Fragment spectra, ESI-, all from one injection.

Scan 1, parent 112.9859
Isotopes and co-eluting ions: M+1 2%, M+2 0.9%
strong (>30%): 68.9959 [CF3- (loss of CO2)]
medium (5-30%): 85.0297 112.9859 [C2F3O2- precursor]
weak (<5%): 84.9907 [CF3O- (loss of CO)]
What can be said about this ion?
[M-H]- of C2HF3O2; a weak lead is Trifluoroacetic acid, O=C(O)C(F)(F)F or something close to it. Retention time: 417 s. CE 40.
Structure candidates for C2HF3O2 [M-H]-, most likely first: Trifluoroacetic acid, O=C(O)C(F)(F)F: 0.49; none of these: 0.51

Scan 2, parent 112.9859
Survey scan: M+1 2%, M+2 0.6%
strong (>30%): 68.9959 [CF3- (loss of CO2)]
weak (<5%): 112.9861 [C2F3O2- precursor]
Annotation?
[M-H]- of C2HF3O2; a weak lead is Trifluoroacetic acid, O=C(O)C(F)(F)F or something close to it. Class: Carboxylic acids and derivatives. Retention time: 488 s. CE 40.
Structure candidates for C2HF3O2 [M-H]-, most likely first: Trifluoroacetic acid, O=C(O)C(F)(F)F: 0.49; none of these: 0.51

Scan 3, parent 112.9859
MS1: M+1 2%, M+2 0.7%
strong (>30%): 68.9958 [CF3- (loss of CO2)]
weak (<5%): 112.9859 [C2F3O2- precursor]
Identity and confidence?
[M-H]- of C2HF3O2, probably Trifluoroacetic acid, O=C(O)C(F)(F)F. Class: Carboxylic acids and derivatives. This scan alone may not settle the call. Retention time: 485 s. CE 40.
Structure candidates for C2HF3O2 [M-H]-, most likely first: Trifluoroacetic acid, O=C(O)C(F)(F)F: 0.77; none of these: 0.23

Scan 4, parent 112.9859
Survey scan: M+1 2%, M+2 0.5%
strong (>30%): 68.9958 [CF3- (loss of CO2)]
weak (<5%): 80.0605 82.0530 84.9909 [CF3O- (loss of CO)] 91.0723 103.1408 112.9858 [C2F3O2- precursor]
Best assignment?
[M-H]- of C2HF3O2, probably Trifluoroacetic acid, O=C(O)C(F)(F)F. Class: Carboxylic acids and derivatives. Retention time: 379 s. CE 40.
Structure candidates for C2HF3O2 [M-H]-, most likely first: Trifluoroacetic acid, O=C(O)C(F)(F)F: 0.80; none of these: 0.20

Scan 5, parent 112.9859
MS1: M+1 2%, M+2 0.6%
strong (>30%): 68.9959 [CF3- (loss of CO2)]
medium (5-30%): 112.9858 [C2F3O2- precursor]
weak (<5%): 85.0297
Identity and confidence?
[M-H]- of C2HF3O2; a weak lead is Trifluoroacetic acid, O=C(O)C(F)(F)F or something close to it. Class: Carboxylic acids and derivatives. Retention time: 373 s. CE 40.
Structure candidates for C2HF3O2 [M-H]-, most likely first: Trifluoroacetic acid, O=C(O)C(F)(F)F: 0.49; none of these: 0.51

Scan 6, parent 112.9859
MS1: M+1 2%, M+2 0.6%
strong (>30%): 68.9959 [CF3- (loss of CO2)]
weak (<5%): 112.9856 [C2F3O2- precursor]
What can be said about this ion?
C2F3O2-; most likely C2HF3O2 as [M-H]-. No structure assigned. This scan alone may not settle the call. Retention time: 410 s. CE 40.
Structure candidates for C2HF3O2 [M-H]-, most likely first: Trifluoroacetic acid, O=C(O)C(F)(F)F: 0.48; 2,2-difluoro-2-hydroxyacetyl fluoride, O=C(F)C(O)(F)F: 0.09; 3,3,4-trifluorodioxetane, FC1OOC1(F)F: 0.04; none of these: 0.39

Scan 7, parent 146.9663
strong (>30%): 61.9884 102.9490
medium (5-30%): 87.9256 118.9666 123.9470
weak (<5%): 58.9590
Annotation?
Reads as inorganic or metal-containing ion. The spectrum may be mixed. Retention time: 378 s. CE 40.

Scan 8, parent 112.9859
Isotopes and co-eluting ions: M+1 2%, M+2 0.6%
strong (>30%): 68.9959 [CF3- (loss of CO2)]
medium (5-30%): 59.0373
weak (<5%): 92.9973
Best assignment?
[M-H]- of C2HF3O2, probably Trifluoroacetic acid, O=C(O)C(F)(F)F. Retention time: 383 s. CE 40.
Structure candidates for C2HF3O2 [M-H]-, most likely first: Trifluoroacetic acid, O=C(O)C(F)(F)F: 0.71; 2,2-difluoro-2-hydroxyacetyl fluoride, O=C(F)C(O)(F)F: 0.06; 3,3,4-trifluorodioxetane, FC1OOC1(F)F: 0.04; none of these: 0.19

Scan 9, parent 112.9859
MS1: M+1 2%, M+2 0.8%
strong (>30%): 68.9958 [CF3- (loss of CO2)]
medium (5-30%): 84.9911 [CF3O- (loss of CO)] 112.9862 [C2F3O2- precursor]
weak (<5%): 54.0158 56.0763
What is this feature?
C2F3O2-; most likely C2HF3O2 as [M-H]-. No structure assigned. This scan alone may not settle the call. Retention time: 389 s. CE 40.
Structure candidates for C2HF3O2 [M-H]-, most likely first: Trifluoroacetic acid, O=C(O)C(F)(F)F: 0.47; 2,2-difluoro-2-hydroxyacetyl fluoride, O=C(F)C(O)(F)F: 0.10; 3,3,4-trifluorodioxetane, FC1OOC1(F)F: 0.04; none of these: 0.39

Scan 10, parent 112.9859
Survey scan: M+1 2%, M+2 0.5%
strong (>30%): 68.9959 [CF3- (loss of CO2)]
medium (5-30%): 84.9908 [CF3O- (loss of CO)] 112.9858 [C2F3O2- precursor]
Best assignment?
[M-H]- of C2HF3O2; a weak lead is Trifluoroacetic acid, O=C(O)C(F)(F)F or something close to it. Class: Carboxylic acids and derivatives. Retention time: 475 s. CE 40.
Structure candidates for C2HF3O2 [M-H]-, most likely first: Trifluoroacetic acid, O=C(O)C(F)(F)F: 0.48; none of these: 0.52

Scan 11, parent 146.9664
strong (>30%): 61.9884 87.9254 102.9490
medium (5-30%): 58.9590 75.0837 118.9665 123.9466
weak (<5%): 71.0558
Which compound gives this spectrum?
Reads as inorganic or metal-containing ion. The spectrum may be mixed. Retention time: 375 s. CE 40.

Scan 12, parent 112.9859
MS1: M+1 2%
strong (>30%): 68.9959 [CF3- (loss of CO2)]
medium (5-30%): 79.9576
weak (<5%): 73.9158
What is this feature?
[M-H]- of C2HF3O2; a weak lead is Trifluoroacetic acid, O=C(O)C(F)(F)F or something close to it. Class: Carboxylic acids and derivatives. Retention time: 366 s. CE 40.
Structure candidates for C2HF3O2 [M-H]-, most likely first: Trifluoroacetic acid, O=C(O)C(F)(F)F: 0.48; none of these: 0.52

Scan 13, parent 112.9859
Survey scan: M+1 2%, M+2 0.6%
strong (>30%): 68.9959 [CF3- (loss of CO2)]
medium (5-30%): 85.0296
weak (<5%): 55.9336 69.8843 78.9993 84.9909 [CF3O- (loss of CO)]
Annotation?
[M-H]- of C2HF3O2; a weak lead is Trifluoroacetic acid, O=C(O)C(F)(F)F or something close to it. Class: Carboxylic acids and derivatives. Retention time: 370 s. CE 40.
Structure candidates for C2HF3O2 [M-H]-, most likely first: Trifluoroacetic acid, O=C(O)C(F)(F)F: 0.48; none of these: 0.52

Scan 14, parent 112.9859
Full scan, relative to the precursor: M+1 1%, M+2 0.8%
strong (>30%): 68.9959 [CF3- (loss of CO2)]
medium (5-30%): 112.9860 [C2F3O2- precursor]
What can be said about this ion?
C2F3O2-; most likely C2HF3O2 as [M-H]-. No structure assigned. This scan alone may not settle the call. Retention time: 424 s. CE 40.
Structure candidates for C2HF3O2 [M-H]-, most likely first: Trifluoroacetic acid, O=C(O)C(F)(F)F: 0.47; 2,2-difluoro-2-hydroxyacetyl fluoride, O=C(F)C(O)(F)F: 0.08; difluoromethyl carbonofluoridate, O=C(F)OC(F)F: 0.04; none of these: 0.41

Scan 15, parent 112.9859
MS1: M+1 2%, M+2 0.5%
strong (>30%): 68.9958 [CF3- (loss of CO2)]
weak (<5%): 84.9908 [CF3O- (loss of CO)]
What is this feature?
[M-H]- of C2HF3O2; a weak lead is Trifluoroacetic acid, O=C(O)C(F)(F)F or something close to it. Class: Carboxylic acids and derivatives. Retention time: 468 s. CE 40.
Structure candidates for C2HF3O2 [M-H]-, most likely first: Trifluoroacetic acid, O=C(O)C(F)(F)F: 0.48; none of these: 0.52

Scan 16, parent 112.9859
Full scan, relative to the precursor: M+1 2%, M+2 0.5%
strong (>30%): 68.9958 [CF3- (loss of CO2)]
What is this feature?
[M-H]- of C2HF3O2, probably Trifluoroacetic acid, O=C(O)C(F)(F)F. This scan alone may not settle the call. Retention time: 478 s. CE 40.
Structure candidates for C2HF3O2 [M-H]-, most likely first: Trifluoroacetic acid, O=C(O)C(F)(F)F: 0.76; none of these: 0.24

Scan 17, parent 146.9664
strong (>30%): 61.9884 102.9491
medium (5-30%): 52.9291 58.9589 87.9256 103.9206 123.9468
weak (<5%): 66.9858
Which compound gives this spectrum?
Reads as inorganic or metal-containing ion. The spectrum may be mixed. Retention time: 362 s. CE 40.

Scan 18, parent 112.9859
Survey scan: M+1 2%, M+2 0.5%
strong (>30%): 68.9958 [CF3- (loss of CO2)]
weak (<5%): 84.9910 [CF3O- (loss of CO)] 89.0716 106.9758
What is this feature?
C2F3O2-; most likely C2HF3O2 as [M-H]-. No structure assigned. Class: Carboxylic acids and derivatives. This scan alone may not settle the call. Retention time: 407 s. CE 40.
Structure candidates for C2HF3O2 [M-H]-, most likely first: Trifluoroacetic acid, O=C(O)C(F)(F)F: 0.48; 2,2-difluoro-2-hydroxyacetyl fluoride, O=C(F)C(O)(F)F: 0.09; 3,3,4-trifluorodioxetane, FC1OOC1(F)F: 0.04; none of these: 0.39

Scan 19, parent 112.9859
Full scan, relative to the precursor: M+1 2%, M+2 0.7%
strong (>30%): 68.9959 [CF3- (loss of CO2)]
medium (5-30%): 84.9910 [CF3O- (loss of CO)] 112.9857 [C2F3O2- precursor]
Annotation?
[M-H]- of C2HF3O2, probably Trifluoroacetic acid, O=C(O)C(F)(F)F. Class: Carboxylic acids and derivatives. Retention time: 481 s. CE 40.
Structure candidates for C2HF3O2 [M-H]-, most likely first: Trifluoroacetic acid, O=C(O)C(F)(F)F: 0.80; none of these: 0.20

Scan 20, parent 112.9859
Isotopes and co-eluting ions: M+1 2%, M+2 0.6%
strong (>30%): 68.9959 [CF3- (loss of CO2)]
medium (5-30%): 112.9857 [C2F3O2- precursor]
Identity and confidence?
Tentatively Trifluoroacetic acid, O=C(O)C(F)(F)F (C2HF3O2, [M-H]-). Class: Carboxylic acids and derivatives. This scan alone may not settle the call. Retention time: 458 s. CE 40.
Structure candidates for C2HF3O2 [M-H]-, most likely first: Trifluoroacetic acid, O=C(O)C(F)(F)F: 0.54; 2,2-difluoro-2-hydroxyacetyl fluoride, O=C(F)C(O)(F)F: 0.10; difluoromethyl carbonofluoridate, O=C(F)OC(F)F: 0.04; none of these: 0.32

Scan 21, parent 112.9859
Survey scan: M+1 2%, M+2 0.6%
strong (>30%): 68.9958 [CF3- (loss of CO2)]
medium (5-30%): 81.9534 84.9909 [CF3O- (loss of CO)]
Annotation?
[M-H]- of C2HF3O2, probably Trifluoroacetic acid, O=C(O)C(F)(F)F. Class: Carboxylic acids and derivatives. Retention time: 472 s. CE 40.
Structure candidates for C2HF3O2 [M-H]-, most likely first: Trifluoroacetic acid, O=C(O)C(F)(F)F: 0.82; none of these: 0.18

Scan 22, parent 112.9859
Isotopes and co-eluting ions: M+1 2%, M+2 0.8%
strong (>30%): 68.9958 [CF3- (loss of CO2)]
weak (<5%): 81.9531 84.9911 [CF3O- (loss of CO)]
Best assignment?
[M-H]- of C2HF3O2, probably Trifluoroacetic acid, O=C(O)C(F)(F)F. Retention time: 462 s. CE 40.
Structure candidates for C2HF3O2 [M-H]-, most likely first: Trifluoroacetic acid, O=C(O)C(F)(F)F: 0.82; none of these: 0.18

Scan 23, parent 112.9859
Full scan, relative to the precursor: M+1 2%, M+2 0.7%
strong (>30%): 68.9958 [CF3- (loss of CO2)]
weak (<5%): 62.9644 85.0298
Identity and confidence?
[M-H]- of C2HF3O2; a weak lead is Trifluoroacetic acid, O=C(O)C(F)(F)F or something close to it. Class: Carboxylic acids and derivatives. Retention time: 393 s. CE 40.
Structure candidates for C2HF3O2 [M-H]-, most likely first: Trifluoroacetic acid, O=C(O)C(F)(F)F: 0.49; none of these: 0.51

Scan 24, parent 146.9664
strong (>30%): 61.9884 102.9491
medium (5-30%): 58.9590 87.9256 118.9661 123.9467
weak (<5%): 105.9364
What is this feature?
Reads as inorganic or metal-containing ion. The spectrum may be mixed. Retention time: 386 s. CE 40.

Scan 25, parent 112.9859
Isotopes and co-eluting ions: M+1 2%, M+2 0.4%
strong (>30%): 68.9958 [CF3- (loss of CO2)]
weak (<5%): 76.9814 112.9861 [C2F3O2- precursor]
Best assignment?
Tentatively Trifluoroacetic acid, O=C(O)C(F)(F)F (C2HF3O2, [M-H]-). Class: Carboxylic acids and derivatives. Retention time: 400 s. CE 40.
Structure candidates for C2HF3O2 [M-H]-, most likely first: Trifluoroacetic acid, O=C(O)C(F)(F)F: 0.60; 2,2-difluoro-2-hydroxyacetyl fluoride, O=C(F)C(O)(F)F: 0.08; 3,3,4-trifluorodioxetane, FC1OOC1(F)F: 0.04; none of these: 0.28

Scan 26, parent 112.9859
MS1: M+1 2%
strong (>30%): 68.9958 [CF3- (loss of CO2)]
Identity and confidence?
C2F3O2-; most likely C2HF3O2 as [M-H]-. No structure assigned. This scan alone may not settle the call. Retention time: 445 s. CE 40.
Structure candidates for C2HF3O2 [M-H]-, most likely first: Trifluoroacetic acid, O=C(O)C(F)(F)F: 0.42; 2,2-difluoro-2-hydroxyacetyl fluoride, O=C(F)C(O)(F)F: 0.08; 3,3,4-trifluorodioxetane, FC1OOC1(F)F: 0.03; none of these: 0.47

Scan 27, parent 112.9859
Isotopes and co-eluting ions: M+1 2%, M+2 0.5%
strong (>30%): 68.9958 [CF3- (loss of CO2)]
medium (5-30%): 84.9908 [CF3O- (loss of CO)]
weak (<5%): 112.9860 [C2F3O2- precursor]
Identity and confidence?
C2F3O2-; most likely C2HF3O2 as [M-H]-. No structure assigned. This scan alone may not settle the call. Retention time: 438 s. CE 40.
Structure candidates for C2HF3O2 [M-H]-, most likely first: Trifluoroacetic acid, O=C(O)C(F)(F)F: 0.27; 2,2-difluoro-2-hydroxyacetyl fluoride, O=C(F)C(O)(F)F: 0.04; none of these: 0.69

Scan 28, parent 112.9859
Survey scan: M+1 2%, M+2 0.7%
strong (>30%): 68.9958 [CF3- (loss of CO2)]
Which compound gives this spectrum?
Tentatively Trifluoroacetic acid, O=C(O)C(F)(F)F (C2HF3O2, [M-H]-). This scan alone may not settle the call. Retention time: 442 s. CE 40.
Structure candidates for C2HF3O2 [M-H]-, most likely first: Trifluoroacetic acid, O=C(O)C(F)(F)F: 0.51; 2,2-difluoro-2-hydroxyacetyl fluoride, O=C(F)C(O)(F)F: 0.09; 3,3,4-trifluorodioxetane, FC1OOC1(F)F: 0.04; none of these: 0.36

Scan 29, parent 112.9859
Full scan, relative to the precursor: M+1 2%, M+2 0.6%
strong (>30%): 68.9958 [CF3- (loss of CO2)]
weak (<5%): 112.9858 [C2F3O2- precursor]
Which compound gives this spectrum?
C2F3O2-; most likely C2HF3O2 as [M-H]-. No structure assigned. This scan alone may not settle the call. Retention time: 448 s. CE 40.
Structure candidates for C2HF3O2 [M-H]-, most likely first: Trifluoroacetic acid, O=C(O)C(F)(F)F: 0.43; 2,2-difluoro-2-hydroxyacetyl fluoride, O=C(F)C(O)(F)F: 0.06; none of these: 0.51

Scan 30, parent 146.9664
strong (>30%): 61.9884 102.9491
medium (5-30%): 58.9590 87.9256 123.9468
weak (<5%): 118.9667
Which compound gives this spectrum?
Reads as inorganic or metal-containing ion. Retention time: 382 s. CE 40.

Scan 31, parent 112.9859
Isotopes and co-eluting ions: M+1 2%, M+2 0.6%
strong (>30%): 68.9959 [CF3- (loss of CO2)]
weak (<5%): 52.9988
What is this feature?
[M-H]- of C2HF3O2, probably Trifluoroacetic acid, O=C(O)C(F)(F)F. Retention time: 414 s. CE 40.
Structure candidates for C2HF3O2 [M-H]-, most likely first: Trifluoroacetic acid, O=C(O)C(F)(F)F: 0.80; none of these: 0.20

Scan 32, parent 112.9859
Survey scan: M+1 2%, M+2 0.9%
strong (>30%): 68.9959 [CF3- (loss of CO2)]
weak (<5%): 84.9908 [CF3O- (loss of CO)] 112.9860 [C2F3O2- precursor]
Identity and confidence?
[M-H]- of C2HF3O2, probably Trifluoroacetic acid, O=C(O)C(F)(F)F. Retention time: 455 s. CE 40.
Structure candidates for C2HF3O2 [M-H]-, most likely first: Trifluoroacetic acid, O=C(O)C(F)(F)F: 0.82; none of these: 0.18

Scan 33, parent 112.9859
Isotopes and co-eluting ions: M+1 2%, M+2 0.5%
strong (>30%): 68.9959 [CF3- (loss of CO2)]
medium (5-30%): 112.9855 [C2F3O2- precursor]
weak (<5%): 84.9909 [CF3O- (loss of CO)]
Annotation?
[M-H]- of C2HF3O2; a weak lead is Trifluoroacetic acid, O=C(O)C(F)(F)F or something close to it. Class: Carboxylic acids and derivatives. Retention time: 403 s. CE 40.
Structure candidates for C2HF3O2 [M-H]-, most likely first: Trifluoroacetic acid, O=C(O)C(F)(F)F: 0.48; none of these: 0.52

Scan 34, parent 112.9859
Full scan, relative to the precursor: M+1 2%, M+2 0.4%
strong (>30%): 68.9959 [CF3- (loss of CO2)]
medium (5-30%): 74.0826 84.9909 [CF3O- (loss of CO)] 85.0296 92.9548
Best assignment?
[M-H]- of C2HF3O2; a weak lead is Trifluoroacetic acid, O=C(O)C(F)(F)F or something close to it. Retention time: 363 s. CE 40.
Structure candidates for C2HF3O2 [M-H]-, most likely first: Trifluoroacetic acid, O=C(O)C(F)(F)F: 0.48; none of these: 0.52

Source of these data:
Sample origin: Homo sapiens
Acquired on: Thermo Q Exactive HF-X Orbitrap
Preparation in this study: Cells extracted with methanol:acetonitrile:water (2:2:1), dried, reconstituted in 50% methanol; UPLC BEH C18, positive and negative ESI, Q Exactive HF-X, full scan 70-1050 m/z with data-dependent MS/MS.
Method: reversed phase C18, negative mode
Treatment: untreated control
Material: monocytes (cultured cells)
Sample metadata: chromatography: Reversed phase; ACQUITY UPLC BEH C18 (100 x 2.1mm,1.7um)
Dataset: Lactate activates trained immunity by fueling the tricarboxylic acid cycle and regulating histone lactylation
